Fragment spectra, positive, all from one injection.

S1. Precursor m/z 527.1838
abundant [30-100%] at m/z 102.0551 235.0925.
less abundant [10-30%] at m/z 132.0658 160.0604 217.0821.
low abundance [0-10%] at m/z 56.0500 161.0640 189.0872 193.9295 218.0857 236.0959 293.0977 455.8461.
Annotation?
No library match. No formula scored well. Fragments with one fitting formula: 132.0658 C5H10NO3+, 102.0551 C4H8NO2+, 56.0500 C3H6N+. It comes off at 52 s.

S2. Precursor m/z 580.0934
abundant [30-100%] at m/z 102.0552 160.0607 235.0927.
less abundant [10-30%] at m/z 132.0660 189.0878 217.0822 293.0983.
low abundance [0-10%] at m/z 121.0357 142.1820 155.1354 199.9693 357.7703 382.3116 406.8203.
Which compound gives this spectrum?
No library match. No formula scored well. Fragments with one fitting formula: 160.0607 C6H10NO4+, 132.0660 C5H10NO3+, 102.0552 C4H8NO2+. It comes off at 88 s.

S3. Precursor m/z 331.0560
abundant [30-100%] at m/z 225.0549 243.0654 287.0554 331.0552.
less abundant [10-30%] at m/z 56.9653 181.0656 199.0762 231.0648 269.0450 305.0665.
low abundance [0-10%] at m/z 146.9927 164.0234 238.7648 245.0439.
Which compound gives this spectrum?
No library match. Tentative formulas, best first: C15H11N2O7+ (score 0.37, explains 59%). It comes off at 92 s.

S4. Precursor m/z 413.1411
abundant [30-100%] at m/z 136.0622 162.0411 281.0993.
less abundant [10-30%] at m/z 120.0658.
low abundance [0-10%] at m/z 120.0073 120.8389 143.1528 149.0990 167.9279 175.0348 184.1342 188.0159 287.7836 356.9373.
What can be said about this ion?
Likely N6-Threonylcarbamoyladenosine, CC(O)C(NC(=O)Nc1ncnc2c1ncn2C1OC(CO)C(O)C1O)C(=O)O (C15H20N6O8, [M+H]+). Class: Purine nucleosides. It comes off at 124 s.
Chance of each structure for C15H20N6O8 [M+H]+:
  N6-Threonylcarbamoyladenosine, CC(O)C(NC(=O)Nc1ncnc2c1ncn2C1OC(CO)C(O)C1O)C(=O)O: 0.74
  none of these: 0.26
Assigned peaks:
  120.0658 C4H10NO3+ from *NC(C(=O)O)C(C)O
  136.0622 C5H6N5+ protonated adenine
  162.0411 C6H4N5O+
  175.0348 C5H7N2O5+
  184.1342 C10H18NO2+
  281.0993 C10H13N6O4+ from *n1cnc2c(NC(=O)NC(C(=O)O)C(C)O)ncnc21

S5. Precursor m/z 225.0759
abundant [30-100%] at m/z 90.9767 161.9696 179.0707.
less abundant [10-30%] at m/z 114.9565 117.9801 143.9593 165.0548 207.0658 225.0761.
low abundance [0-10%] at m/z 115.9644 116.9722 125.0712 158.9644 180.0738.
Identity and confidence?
Likely formula C11H12O5 ([M+H]+, ion C11H13O5+). Much of the strong signal is not assigned to this ion. It comes off at 153 s.

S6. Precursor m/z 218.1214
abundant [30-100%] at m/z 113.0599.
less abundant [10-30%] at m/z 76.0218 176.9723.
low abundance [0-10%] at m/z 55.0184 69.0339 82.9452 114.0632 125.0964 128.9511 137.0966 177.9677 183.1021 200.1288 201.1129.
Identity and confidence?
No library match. Tentative formulas, best first: C10H20NO2S+ (score 0.51, explains 61%). The first would be C10H19NO2S as [M+H]+. If C10H20NO2S+: fragments: 125.0964 C8H13O+, 113.0599 C6H9O2+, 76.0218 C2H6NS+, 69.0339 C4H5O+, 55.0184 C3H3O+. It comes off at 162 s.

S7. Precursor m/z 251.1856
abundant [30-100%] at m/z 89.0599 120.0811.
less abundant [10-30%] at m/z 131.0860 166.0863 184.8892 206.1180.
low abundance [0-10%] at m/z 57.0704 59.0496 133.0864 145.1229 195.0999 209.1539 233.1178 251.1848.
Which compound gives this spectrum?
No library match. No formula scored well. Fragments with one fitting formula: 145.1229 C8H17O2+, 133.0864 C6H13O3+, 120.0811 C8H10N+, 89.0599 C4H9O2+, 59.0496 C3H7O+, 57.0704 C4H9+. Possible markers: 120.0811 (phenylalanine immonium), 89.0599 (polyethylene glycol unit). It comes off at 187 s.

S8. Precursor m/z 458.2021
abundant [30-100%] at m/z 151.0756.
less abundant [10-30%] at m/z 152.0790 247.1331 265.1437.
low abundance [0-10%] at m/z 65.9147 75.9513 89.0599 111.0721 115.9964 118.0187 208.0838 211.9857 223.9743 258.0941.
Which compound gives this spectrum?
Likely formula C21H28O10 ([M+NH4]+, ion C21H32NO10+). Class: Organooxygen compounds. A better scan would help confirm this. It comes off at 193 s.
Chance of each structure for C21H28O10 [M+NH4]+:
  gamma-CEHC glucuronide, Cc1c(OC2OC(C(=O)O)C(O)C(O)C2O)cc2c(c1C)OC(C)(CCC(=O)O)CC2: 0.40
  none of these: 0.60
Assigned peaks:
  89.0599 C4H9O2+
  151.0756 C9H11O2+
  247.1331 C15H19O3+
  265.1437 C15H21O4+ (loss of C6H11NO6)

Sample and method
Species: Homo sapiens
Instrument: Q Exactive
Study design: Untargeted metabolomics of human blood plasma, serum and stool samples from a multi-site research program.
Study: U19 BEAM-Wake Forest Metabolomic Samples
